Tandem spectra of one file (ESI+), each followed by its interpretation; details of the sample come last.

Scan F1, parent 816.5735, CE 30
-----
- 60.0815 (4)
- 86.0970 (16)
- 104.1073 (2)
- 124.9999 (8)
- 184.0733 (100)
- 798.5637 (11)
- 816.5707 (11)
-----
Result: Best ion formula, uncertain: C44H83NO10P+.
Peaks: 816.5707: C44H83NO10P+ (precursor); 184.0733: C5H15NO4P+; 124.9999: C2H6O4P+; 86.0970: C5H12N+

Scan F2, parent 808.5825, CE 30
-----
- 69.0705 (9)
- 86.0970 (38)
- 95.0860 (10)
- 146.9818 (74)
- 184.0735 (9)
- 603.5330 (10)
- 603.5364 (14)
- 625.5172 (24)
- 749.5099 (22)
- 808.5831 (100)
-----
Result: Ion C44H84NNaO8P+, likely [M+Na]+ of C44H84NO8P; structure open. Class: Glycerophospholipids.
Peaks: 808.5831: C44H84NNaO8P+ (precursor); 749.5099: C41H75NaO8P+ (C3H9N lost); 603.5364: C39H71O4+; 603.5330: C37H72NaO4+; 146.9818: C2H5NaO4P+; 95.0860: C7H11+; 86.0970: C5H12N+; 69.0705: C5H9+

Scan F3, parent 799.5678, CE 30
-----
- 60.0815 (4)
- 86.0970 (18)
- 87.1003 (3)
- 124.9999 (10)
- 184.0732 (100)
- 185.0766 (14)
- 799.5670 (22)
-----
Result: Probably PC 36:4;O, C44H80NO9P, as [M+H]+. What was isolated is the M+1 isotope of that ion.

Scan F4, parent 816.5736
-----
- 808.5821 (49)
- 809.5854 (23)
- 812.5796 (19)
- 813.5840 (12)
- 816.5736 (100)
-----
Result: Best ion formula, uncertain: C44H83NO10P+. This scan alone may not settle the call. Some main peaks are unassigned, so the spectrum may be mixed.

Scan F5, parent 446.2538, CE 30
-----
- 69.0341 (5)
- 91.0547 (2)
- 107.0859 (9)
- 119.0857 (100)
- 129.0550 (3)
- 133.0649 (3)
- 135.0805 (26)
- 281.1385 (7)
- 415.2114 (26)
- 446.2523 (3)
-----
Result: Ion C25H36NO6+, likely [M+NH4]+ of C25H32O6; structure open.
Peaks: 446.2523: C25H36NO6+ (precursor); 415.2114: C24H31O6+ (CH5N lost); 281.1385: C15H21O5+ (C10H15NO lost); 135.0805: C9H11O+; 119.0857: C9H11+; 107.0859: C8H11+; 69.0341: C4H5O+
Candidates for C25H32O6 [M+NH4]+, with the chance of each: Cc1ccc(C2OC(C(O)CO)C3OC(c4ccc(C)c(C)c4)OC(C)C3O2)cc1C, p=0.13; Cc1ccc(C2OC3COC(c4ccc(C(C)C)cc4)OC3C(C(O)CO)O2)cc1C, p=0.09; Cc1ccc(C2OCC3OC(c4ccc(C(C)C)cc4)OC(C(O)CO)C3O2)cc1C, p=0.05; other, p=0.73

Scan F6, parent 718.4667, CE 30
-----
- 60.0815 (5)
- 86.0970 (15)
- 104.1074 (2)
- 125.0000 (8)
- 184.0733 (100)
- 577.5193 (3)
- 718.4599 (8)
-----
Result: Fragments with one fitting formula: 86.0970 C5H12N+. Ranked ion formulas (unconfirmed): C37H69NO10P+ 0.24.

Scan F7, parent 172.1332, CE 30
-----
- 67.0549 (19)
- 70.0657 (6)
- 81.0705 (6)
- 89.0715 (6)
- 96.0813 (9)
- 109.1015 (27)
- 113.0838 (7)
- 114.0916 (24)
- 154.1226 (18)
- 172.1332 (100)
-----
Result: Ion C9H18NO2+, likely [M+H]+ of C9H17NO2; structure open.
Peaks: 172.1332: C9H18NO2+ (precursor); 154.1226: C9H16NO+ (H2O lost); 114.0916: C6H12NO+ (C3H6O lost); 109.1015: C8H13+ (CH5NO2 lost); 96.0813: C6H10N+ (C3H8O2 lost); 81.0705: C6H9+ (C3H9NO2 lost); 70.0657: C4H8N+ (C5H10O2 lost); 67.0549: C5H7+ (C4H11NO2 lost)

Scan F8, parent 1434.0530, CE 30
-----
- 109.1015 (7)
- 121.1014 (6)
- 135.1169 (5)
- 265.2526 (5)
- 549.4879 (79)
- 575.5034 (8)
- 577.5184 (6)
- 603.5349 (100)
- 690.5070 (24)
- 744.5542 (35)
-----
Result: Fragments with one fitting formula: 121.1014 C9H13+, 109.1015 C8H13+.

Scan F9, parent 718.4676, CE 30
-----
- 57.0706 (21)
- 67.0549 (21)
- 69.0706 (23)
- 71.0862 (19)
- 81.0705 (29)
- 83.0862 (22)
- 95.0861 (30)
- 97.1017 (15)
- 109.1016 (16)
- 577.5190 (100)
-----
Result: Fragments with one fitting formula: 109.1016 C8H13+, 97.1017 C7H13+, 95.0861 C7H11+, 83.0862 C6H11+, 81.0705 C6H9+.

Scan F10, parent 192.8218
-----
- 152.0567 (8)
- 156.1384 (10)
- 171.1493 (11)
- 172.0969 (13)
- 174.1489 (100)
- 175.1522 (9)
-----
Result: Unknown.

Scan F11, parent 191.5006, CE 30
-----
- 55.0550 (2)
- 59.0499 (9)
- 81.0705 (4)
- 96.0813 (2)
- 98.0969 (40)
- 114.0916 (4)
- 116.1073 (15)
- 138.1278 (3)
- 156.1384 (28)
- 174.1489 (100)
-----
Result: Unknown.

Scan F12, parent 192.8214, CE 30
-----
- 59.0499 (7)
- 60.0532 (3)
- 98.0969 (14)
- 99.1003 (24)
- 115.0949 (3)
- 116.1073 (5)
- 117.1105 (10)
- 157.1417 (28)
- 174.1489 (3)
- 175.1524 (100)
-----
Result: Unknown.

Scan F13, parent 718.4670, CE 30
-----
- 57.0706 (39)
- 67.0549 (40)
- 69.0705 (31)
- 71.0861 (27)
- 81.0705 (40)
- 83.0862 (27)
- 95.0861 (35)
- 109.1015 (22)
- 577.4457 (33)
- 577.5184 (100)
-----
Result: Fragments with one fitting formula: 109.1015 C8H13+, 95.0861 C7H11+, 83.0862 C6H11+, 81.0705 C6H9+, 71.0861 C5H11+.

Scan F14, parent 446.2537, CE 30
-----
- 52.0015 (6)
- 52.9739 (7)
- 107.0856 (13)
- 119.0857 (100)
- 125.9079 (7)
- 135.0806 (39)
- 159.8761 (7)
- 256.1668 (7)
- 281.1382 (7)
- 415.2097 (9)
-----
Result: Ion C25H36NO6+, likely [M+NH4]+ of C25H32O6; structure open.
Peaks: 281.1382: C15H21O5+ (C10H15NO lost); 135.0806: C9H11O+; 119.0857: C9H11+; 107.0856: C8H11+
Candidates for C25H32O6 [M+NH4]+, with the chance of each: Cc1ccc(C2OC(C(O)CO)C3OC(c4ccc(C)c(C)c4)OC(C)C3O2)cc1C, p=0.13; Cc1ccc(C2OC3COC(c4ccc(C(C)C)cc4)OC3C(C(O)CO)O2)cc1C, p=0.09; Cc1ccc(C2OCC3OC(c4ccc(C(C)C)cc4)OC(C(O)CO)C3O2)cc1C, p=0.05; other, p=0.73

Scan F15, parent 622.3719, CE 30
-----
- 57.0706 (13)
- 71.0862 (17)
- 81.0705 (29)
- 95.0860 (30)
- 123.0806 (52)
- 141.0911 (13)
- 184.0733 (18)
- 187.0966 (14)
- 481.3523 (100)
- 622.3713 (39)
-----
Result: Ranked ion formulas (unconfirmed): C30H57NO10P+ 0.82. The first would be C30H56NO10P as [M+H]+. Under C30H57NO10P+: peaks explained: 481.3523 C28H49O6+, 187.0966 C9H15O4+, 184.0733 C5H15NO4P+, 141.0911 C8H13O2+, 123.0806 C8H11O+, 95.0860 C7H11+, 81.0705 C6H9+, 71.0862 C5H11+, 57.0706 C4H9+.

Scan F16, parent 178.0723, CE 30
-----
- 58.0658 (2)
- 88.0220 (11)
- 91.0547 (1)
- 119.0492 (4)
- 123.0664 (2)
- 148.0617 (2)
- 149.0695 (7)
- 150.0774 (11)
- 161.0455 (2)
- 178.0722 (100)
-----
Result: Ion C7H8N5O+, likely [M+H]+ of C7H7N5O; structure open.
Peaks: 178.0722: C7H8N5O+ (precursor); 161.0455: C7H5N4O+ (NH3 lost); 150.0774: C6H8N5+ (CO lost); 149.0695: C6H7N5+•; 148.0617: C6H6N5+ (CH2O lost); 123.0664: C5H7N4+ (C2HNO lost)
Candidates for C7H7N5O [M+H]+, with the chance of each: 2-(7H-purin-6-ylamino)acetaldehyde, O=CCNc1ncnc2nc[nH]c12, p=0.27; 2-(6-aminopurin-9-yl)acetaldehyde, Nc1ncnc2c1ncn2CC=O, p=0.09; other, p=0.64

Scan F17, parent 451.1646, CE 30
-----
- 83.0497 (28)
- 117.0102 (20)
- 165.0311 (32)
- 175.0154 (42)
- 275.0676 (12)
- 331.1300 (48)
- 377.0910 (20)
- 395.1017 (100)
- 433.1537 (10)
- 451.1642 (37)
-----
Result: Best ion formula, uncertain: C19H33O8P2+.

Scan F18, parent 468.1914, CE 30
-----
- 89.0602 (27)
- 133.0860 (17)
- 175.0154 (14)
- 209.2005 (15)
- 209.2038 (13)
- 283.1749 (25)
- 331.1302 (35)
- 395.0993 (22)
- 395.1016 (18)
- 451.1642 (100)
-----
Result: Fragments with one fitting formula: 133.0860 C6H13O3+, 89.0602 C4H9O2+.

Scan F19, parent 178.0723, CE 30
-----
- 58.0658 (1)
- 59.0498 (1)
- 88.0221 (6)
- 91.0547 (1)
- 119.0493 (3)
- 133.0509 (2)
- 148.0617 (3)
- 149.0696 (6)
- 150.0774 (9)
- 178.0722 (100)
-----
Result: Ion C7H8N5O+, likely [M+H]+ of C7H7N5O; structure open.
Peaks: 178.0722: C7H8N5O+ (precursor); 150.0774: C6H8N5+ (CO lost); 149.0696: C6H7N5+•; 148.0617: C6H6N5+ (CH2O lost); 133.0509: C6H5N4+ (CH3NO lost)
Candidates for C7H7N5O [M+H]+, with the chance of each: 2-(7H-purin-6-ylamino)acetaldehyde, O=CCNc1ncnc2nc[nH]c12, p=0.27; 2-(6-aminopurin-9-yl)acetaldehyde, Nc1ncnc2c1ncn2CC=O, p=0.09; other, p=0.64

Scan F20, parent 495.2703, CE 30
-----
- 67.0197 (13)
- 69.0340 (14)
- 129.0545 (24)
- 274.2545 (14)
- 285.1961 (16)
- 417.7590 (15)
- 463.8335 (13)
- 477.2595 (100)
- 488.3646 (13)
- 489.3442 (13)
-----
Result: Ranked ion formulas (unconfirmed): C25H39N2O8+ 0.75. The first would be C25H38N2O8 as [M+H]+. Under C25H39N2O8+: fragments: 477.2595 C25H37N2O7+, 285.1961 C18H25N2O+, 274.2545 C19H32N+, 129.0545 C6H9O3+, 69.0340 C4H5O+.

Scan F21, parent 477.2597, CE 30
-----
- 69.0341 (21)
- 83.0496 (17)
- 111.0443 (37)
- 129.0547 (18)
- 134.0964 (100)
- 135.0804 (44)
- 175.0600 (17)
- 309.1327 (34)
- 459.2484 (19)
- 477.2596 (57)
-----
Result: Best ion formula, uncertain: C25H37N2O7+.
Peaks: 477.2596: C25H37N2O7+ (precursor); 175.0600: C7H11O5+; 135.0804: C9H11O+; 134.0964: C9H12N+; 129.0547: C6H9O3+; 111.0443: C6H7O2+; 83.0496: C5H7O+; 69.0341: C4H5O+

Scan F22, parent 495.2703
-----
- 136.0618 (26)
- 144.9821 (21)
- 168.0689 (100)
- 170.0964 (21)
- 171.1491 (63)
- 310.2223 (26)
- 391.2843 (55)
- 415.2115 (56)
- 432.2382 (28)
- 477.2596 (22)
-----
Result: Losses from the precursor: H2O to 477.2596. Ranked ion formulas (unconfirmed): C25H39N2O8+ 0.69. The first would be C25H38N2O8 as [M+H]+. Under C25H39N2O8+: main product ions: 477.2596 C25H37N2O7+, 432.2382 C24H34NO6+, 415.2115 C24H31O6+, 391.2843 C24H39O4+, 310.2223 C14H32NO6+, 171.1491 C9H19N2O+, 170.0964 C12H12N+.

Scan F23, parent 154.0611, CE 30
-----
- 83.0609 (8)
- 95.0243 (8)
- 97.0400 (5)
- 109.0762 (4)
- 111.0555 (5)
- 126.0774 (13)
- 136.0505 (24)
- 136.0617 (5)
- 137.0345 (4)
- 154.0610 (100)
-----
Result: Ion C6H8N3O2+, likely [M+H]+ of C6H7N3O2; structure open.
Peaks: 154.0610: C6H8N3O2+ (precursor); 137.0345: C6H5N2O2+ (NH3 lost); 136.0505: C6H6N3O+ (H2O lost); 111.0555: C5H7N2O+ (HNCO lost); 97.0400: C4H5N2O+ (C2H3NO lost); 95.0243: C4H3N2O+ (C2H5NO lost); 83.0609: C4H7N2+ (C2HNO2 lost)

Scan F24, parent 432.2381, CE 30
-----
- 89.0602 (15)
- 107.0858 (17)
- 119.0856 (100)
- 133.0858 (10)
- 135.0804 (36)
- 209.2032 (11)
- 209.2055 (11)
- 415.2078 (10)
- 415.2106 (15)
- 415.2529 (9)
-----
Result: Best ion formula, uncertain: C24H34NO6+.
Peaks: 135.0804: C9H11O+; 119.0856: C9H11+; 107.0858: C8H11+

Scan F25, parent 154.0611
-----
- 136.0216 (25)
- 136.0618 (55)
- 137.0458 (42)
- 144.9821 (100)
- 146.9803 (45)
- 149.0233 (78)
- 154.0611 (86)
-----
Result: Composition C6H8N3O2+; not identified further. This scan alone may not settle the call. Some main peaks are unassigned, so the spectrum may be mixed.

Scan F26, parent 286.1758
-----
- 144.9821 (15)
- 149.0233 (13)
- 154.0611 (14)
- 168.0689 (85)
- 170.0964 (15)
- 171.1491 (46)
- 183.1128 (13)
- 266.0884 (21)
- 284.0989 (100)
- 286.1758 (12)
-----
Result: Composition C13H24N3O4+; not identified further. This scan alone may not settle the call.
Peaks: 286.1758: C13H24N3O4+ (precursor); 183.1128: C9H15N2O2+ (C4H9NO2 lost); 171.1491: C9H19N2O+ (C4H5NO3 lost); 170.0964: C12H12N+ (CH12N2O4 lost); 168.0689: C11H8N2+•; 154.0611: C6H8N3O2+ (C7H16O2 lost); 149.0233: C8H5O3+ (C5H19N3O lost)

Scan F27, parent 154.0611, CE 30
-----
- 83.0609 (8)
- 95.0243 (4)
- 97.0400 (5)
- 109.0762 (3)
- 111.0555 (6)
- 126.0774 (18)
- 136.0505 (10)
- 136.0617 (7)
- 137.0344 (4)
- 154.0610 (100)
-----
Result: Ion C6H8N3O2+, likely [M+H]+ of C6H7N3O2; structure open.
Peaks: 154.0610: C6H8N3O2+ (precursor); 137.0344: C6H5N2O2+ (NH3 lost); 136.0505: C6H6N3O+ (H2O lost); 111.0555: C5H7N2O+ (HNCO lost); 97.0400: C4H5N2O+ (C2H3NO lost); 95.0243: C4H3N2O+ (C2H5NO lost); 83.0609: C4H7N2+ (C2HNO2 lost)

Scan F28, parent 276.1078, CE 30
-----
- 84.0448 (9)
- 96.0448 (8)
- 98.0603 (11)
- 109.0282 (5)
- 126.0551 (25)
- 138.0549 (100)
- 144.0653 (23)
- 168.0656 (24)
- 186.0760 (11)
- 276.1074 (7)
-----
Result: Likely N-Acetylmuramic Acid, CC(=O)NC1C(O)OC(CO)C(O)C1OC(C)C(=O)O (C11H19NO8, [M+H-H2O]+).
Peaks: 276.1074: C11H18NO7+ (precursor); 186.0760: C8H12NO4+ (C3H6O3 lost); 168.0656: C8H10NO3+ (C3H8O4 lost); 144.0653: C6H10NO3+ (C5H8O4 lost); 138.0549: C7H8NO2+ (C4H10O5 lost); 126.0551: C6H8NO2+ (C5H10O5 lost); 109.0282: C6H5O2+ (C5H13NO5 lost); 98.0603: C5H8NO+ (C6H10O6 lost); 96.0448: C5H6NO+ (C6H12O6 lost); 84.0448: C4H6NO+ (C7H12O6 lost)
Candidates, with the chance of each: N-Acetylmuramic Acid, CC(=O)NC1C(O)OC(CO)C(O)C1OC(C)C(=O)O as [M+H-H2O]+, p=0.76; CC(O)=NC1C2OCC(O2)C(O)C1OC(C)C(=O)O as [M+H]+, p=0.13; other, p=0.11

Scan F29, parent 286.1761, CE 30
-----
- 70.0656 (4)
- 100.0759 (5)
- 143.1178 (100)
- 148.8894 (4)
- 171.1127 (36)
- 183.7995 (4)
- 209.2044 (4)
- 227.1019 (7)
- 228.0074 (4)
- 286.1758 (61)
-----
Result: Fragments with one fitting formula: 171.1127 C8H15N2O2+, 143.1178 C7H15N2O+, 100.0759 C5H10NO+. Ranked ion formulas (unconfirmed): C13H24N3O4+ 0.27.

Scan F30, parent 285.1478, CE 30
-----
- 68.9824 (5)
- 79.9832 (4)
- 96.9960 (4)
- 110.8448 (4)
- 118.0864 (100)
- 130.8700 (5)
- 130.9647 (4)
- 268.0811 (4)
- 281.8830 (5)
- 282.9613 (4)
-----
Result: Fragments with one fitting formula: 118.0864 C5H12NO2+. Ranked ion formulas (unconfirmed): C10H25N2O5S+ 0.22.

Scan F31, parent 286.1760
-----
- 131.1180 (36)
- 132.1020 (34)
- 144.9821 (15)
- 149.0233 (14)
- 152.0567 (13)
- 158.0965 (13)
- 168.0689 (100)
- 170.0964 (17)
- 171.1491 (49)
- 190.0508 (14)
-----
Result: Fragments with one fitting formula: 132.1020 C6H14NO2+, 131.1180 C6H15N2O+. Ranked ion formulas (unconfirmed): C13H24N3O4+ 0.21.

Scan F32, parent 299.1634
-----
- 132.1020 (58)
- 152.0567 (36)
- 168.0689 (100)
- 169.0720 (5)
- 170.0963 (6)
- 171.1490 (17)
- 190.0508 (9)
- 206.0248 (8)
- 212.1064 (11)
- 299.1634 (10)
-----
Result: Fragments with one fitting formula: 132.1020 C6H14NO2+.

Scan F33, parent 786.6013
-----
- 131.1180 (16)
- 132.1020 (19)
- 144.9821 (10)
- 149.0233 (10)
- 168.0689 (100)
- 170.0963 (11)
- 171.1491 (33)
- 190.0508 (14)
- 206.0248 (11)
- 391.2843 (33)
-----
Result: Fragments with one fitting formula: 149.0233 C8H5O3+, 132.1020 C6H14NO2+, 131.1180 C6H15N2O+.

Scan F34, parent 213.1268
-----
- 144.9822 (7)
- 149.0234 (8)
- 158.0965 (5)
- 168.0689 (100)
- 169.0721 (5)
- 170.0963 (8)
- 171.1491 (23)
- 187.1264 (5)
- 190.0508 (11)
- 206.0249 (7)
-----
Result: Losses from the precursor: C2H7N to 168.0689. Fragments with one fitting formula: 158.0965 C11H12N+.
